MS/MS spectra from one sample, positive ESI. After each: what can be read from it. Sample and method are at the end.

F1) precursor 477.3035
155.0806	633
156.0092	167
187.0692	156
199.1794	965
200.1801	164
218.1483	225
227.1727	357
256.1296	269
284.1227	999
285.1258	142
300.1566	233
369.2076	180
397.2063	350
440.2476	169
No formula scored well. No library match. RT 165 s.

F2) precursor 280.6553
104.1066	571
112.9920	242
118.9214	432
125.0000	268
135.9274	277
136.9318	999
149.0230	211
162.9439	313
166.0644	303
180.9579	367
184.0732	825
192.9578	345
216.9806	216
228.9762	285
Likely inorganic or metal-containing ion. RT 373 s.

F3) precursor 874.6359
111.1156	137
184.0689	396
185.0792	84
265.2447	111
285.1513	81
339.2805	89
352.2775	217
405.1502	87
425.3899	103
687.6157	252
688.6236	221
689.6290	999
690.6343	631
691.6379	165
Small ions: 111.1156 C8H15+. No formula scored well. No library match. RT 640 s.

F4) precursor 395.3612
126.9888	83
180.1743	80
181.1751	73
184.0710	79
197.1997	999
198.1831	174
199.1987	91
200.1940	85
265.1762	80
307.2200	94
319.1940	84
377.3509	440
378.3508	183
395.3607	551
Best ion formula, uncertain: C24H47N2O2+. RT 338 s.
Peaks: 180.1743 C12H22N+; 197.1997 C12H25N2+; 198.1831 C12H24NO+; 377.3509 C24H45N2O+ (loss of H2O); 395.3607 C24H47N2O2+ precursor

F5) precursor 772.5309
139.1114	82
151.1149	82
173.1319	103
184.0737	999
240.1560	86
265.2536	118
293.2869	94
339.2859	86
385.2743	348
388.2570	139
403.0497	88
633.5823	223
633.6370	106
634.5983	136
Small ions: 173.1319 C13H17+, 139.1114 C9H15O+. No formula scored well. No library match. RT 699 s.

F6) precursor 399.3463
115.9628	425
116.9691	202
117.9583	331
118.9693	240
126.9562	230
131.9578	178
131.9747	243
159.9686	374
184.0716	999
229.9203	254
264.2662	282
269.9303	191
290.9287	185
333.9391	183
No formula scored well. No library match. RT 658 s.

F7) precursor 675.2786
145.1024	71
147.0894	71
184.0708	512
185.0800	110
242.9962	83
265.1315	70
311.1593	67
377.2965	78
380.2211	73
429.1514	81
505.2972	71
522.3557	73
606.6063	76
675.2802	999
No formula scored well. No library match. RT 473 s.

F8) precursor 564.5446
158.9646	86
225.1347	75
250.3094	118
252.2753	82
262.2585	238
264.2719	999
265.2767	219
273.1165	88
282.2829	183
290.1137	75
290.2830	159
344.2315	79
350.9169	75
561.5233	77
No formula scored well. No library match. RT 775 s.

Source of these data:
Species: Homo sapiens
Mass spectrometer: maXis
Study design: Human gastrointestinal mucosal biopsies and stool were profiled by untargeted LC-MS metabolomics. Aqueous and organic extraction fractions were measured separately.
Method: organic extract, maXis
Material: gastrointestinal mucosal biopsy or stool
Data set: Human dataset
